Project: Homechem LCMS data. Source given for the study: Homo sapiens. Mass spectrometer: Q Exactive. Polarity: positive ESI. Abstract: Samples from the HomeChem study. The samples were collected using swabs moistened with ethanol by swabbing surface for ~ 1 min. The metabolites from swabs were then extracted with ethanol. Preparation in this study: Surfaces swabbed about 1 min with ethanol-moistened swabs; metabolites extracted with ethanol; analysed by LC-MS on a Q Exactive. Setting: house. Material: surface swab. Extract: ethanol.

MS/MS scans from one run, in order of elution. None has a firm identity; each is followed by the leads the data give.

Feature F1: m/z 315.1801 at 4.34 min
79.0543,14 = C6H7+
81.0336,12 = C5H5O+
81.0700,69 = C6H9+
83.0855,28 = C6H11+
97.0648,19 = C6H9O+
97.1012,72 = C7H13+
107.0855,26 = C8H11+
109.0648,100 = C7H9O+
125.0960,93
127.0753,21 = C7H11O2+ (C9H16O4 lost)
135.0801,11
161.0594,11 = C10H9O2+ (C6H18O4 lost)
189.1120,60 = C9H17O4+ (C7H10O2 lost)
283.0964,15
Result: Ion C16H27O6+, likely [M+H]+ of C16H26O6; structure open.

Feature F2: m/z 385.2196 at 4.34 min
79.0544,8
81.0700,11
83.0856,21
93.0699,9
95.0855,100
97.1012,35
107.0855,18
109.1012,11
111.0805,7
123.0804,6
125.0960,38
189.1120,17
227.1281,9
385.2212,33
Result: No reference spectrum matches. Tentative formulas, best first: C18H34NaO7+ 0.18. Fragments with one fitting formula: 111.0805 C7H11O+, 109.1012 C8H13+, 107.0855 C8H11+, 97.1012 C7H13+, 95.0855 C7H11+, 93.0699 C7H9+, 83.0856 C6H11+, 81.0700 C6H9+, 79.0544 C6H7+.

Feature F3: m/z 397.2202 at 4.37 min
79.0543,16 = C6H7+
81.0699,14 = C6H9+
83.0856,22 = C6H11+
97.1011,78 = C7H13+
107.0854,26 = C8H11+
109.1010,10 = C8H13+
125.0960,100
135.0803,14
153.0908,17 = C9H13O2+
171.1014,22 = C9H15O3+
189.1119,75 = C9H17O4+
227.1276,45 = C12H19O4+ (C7H15NaO3 lost)
245.1381,26 = C12H21O5+ (C7H13NaO2 lost)
397.2196,85 = precursor
Result: Ion formula probably C19H34NaO7+. This ion alone may not settle the call.

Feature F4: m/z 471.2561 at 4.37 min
97.1011,57 = C7H13+
107.0855,26 = C8H11+
111.0441,31 = C6H7O2+
121.1011,39
125.0960,70
135.1166,25 = C10H15+
153.1272,21 = C10H17O+
163.1116,50 = C11H15O+
181.1221,46 = C11H17O2+
189.1120,30 = C9H17O4+
191.1066,36 = C12H15O2+
227.1277,100 = C12H19O4+
245.1380,31 = C12H21O5+
471.2578,79 = precursor
Result: Ion C24H39O9+, likely [M+H]+ of C24H38O9; structure open.

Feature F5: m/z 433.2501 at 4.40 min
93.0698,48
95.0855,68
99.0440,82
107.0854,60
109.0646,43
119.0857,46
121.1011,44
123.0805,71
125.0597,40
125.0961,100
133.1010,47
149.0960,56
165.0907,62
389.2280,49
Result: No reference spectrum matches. Tentative formulas, best first: C25H38O4P+ 0.22. Fragments with one fitting formula: 149.0960 C10H13O+, 133.1010 C10H13+, 125.0597 C7H9O2+, 119.0857 C9H11+, 109.0646 C7H9O+, 107.0854 C8H11+, 99.0440 C5H7O2+, 95.0855 C7H11+, 93.0698 C7H9+.

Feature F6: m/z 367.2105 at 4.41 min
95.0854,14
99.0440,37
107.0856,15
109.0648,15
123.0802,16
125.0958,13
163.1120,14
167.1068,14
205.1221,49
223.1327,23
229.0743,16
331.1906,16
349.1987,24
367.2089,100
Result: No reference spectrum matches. No confident formula. Losses from the precursor: 2 H2O to 331.1906. Fragments with one fitting formula: 167.1068 C10H15O2+, 163.1120 C11H15O+, 109.0648 C7H9O+, 107.0856 C8H11+, 99.0440 C5H7O2+, 95.0854 C7H11+.

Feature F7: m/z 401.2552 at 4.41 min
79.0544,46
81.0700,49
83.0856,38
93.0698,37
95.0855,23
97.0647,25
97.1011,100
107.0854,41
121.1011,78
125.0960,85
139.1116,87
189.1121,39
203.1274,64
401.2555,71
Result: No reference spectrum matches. Tentative formulas, best first: C20H38N2O4P+ 0.11. Fragments with one fitting formula: 139.1116 C9H15O+, 107.0854 C8H11+, 97.1011 C7H13+, 97.0647 C6H9O+, 95.0855 C7H11+, 93.0698 C7H9+, 83.0856 C6H11+, 81.0700 C6H9+, 79.0544 C6H7+.

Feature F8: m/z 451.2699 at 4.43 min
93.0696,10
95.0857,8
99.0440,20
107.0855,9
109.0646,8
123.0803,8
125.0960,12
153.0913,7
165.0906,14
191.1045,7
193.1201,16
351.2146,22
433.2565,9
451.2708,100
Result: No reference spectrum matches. No confident formula. Fragments with one fitting formula: 153.0913 C9H13O2+, 109.0646 C7H9O+, 107.0855 C8H11+, 99.0440 C5H7O2+, 95.0857 C7H11+, 93.0696 C7H9+.
